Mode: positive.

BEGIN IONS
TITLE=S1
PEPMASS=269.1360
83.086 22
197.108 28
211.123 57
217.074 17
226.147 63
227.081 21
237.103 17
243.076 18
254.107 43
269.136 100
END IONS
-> Probably not a sample metabolite as such: calcium adduct ion, CaC12H25N2S+. Retention time: 15.2 min.

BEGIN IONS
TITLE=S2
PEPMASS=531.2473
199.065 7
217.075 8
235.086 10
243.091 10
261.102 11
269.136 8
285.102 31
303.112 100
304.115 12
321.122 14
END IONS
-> Candidate ion formulas, none certain: C23H39N4O8S+ (score 0.10, explains 100%). Retention time: 15.2 min.

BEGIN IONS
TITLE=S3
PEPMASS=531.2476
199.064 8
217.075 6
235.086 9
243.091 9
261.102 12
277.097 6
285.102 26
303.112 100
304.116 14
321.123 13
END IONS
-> Candidate ion formulas, none certain: C23H39N4O8S+ (score 0.09, explains 100%). Retention time: 15.2 min.

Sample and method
Organism or sample type: Pseudomonas fluorescens
Instrument: maXis
Study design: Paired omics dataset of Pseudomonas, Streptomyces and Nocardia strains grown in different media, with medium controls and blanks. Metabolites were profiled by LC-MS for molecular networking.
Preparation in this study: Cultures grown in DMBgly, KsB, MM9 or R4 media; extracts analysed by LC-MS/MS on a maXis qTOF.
Medium: DMBgly
Strain: Pf0-1 LK194 Gac+
Study: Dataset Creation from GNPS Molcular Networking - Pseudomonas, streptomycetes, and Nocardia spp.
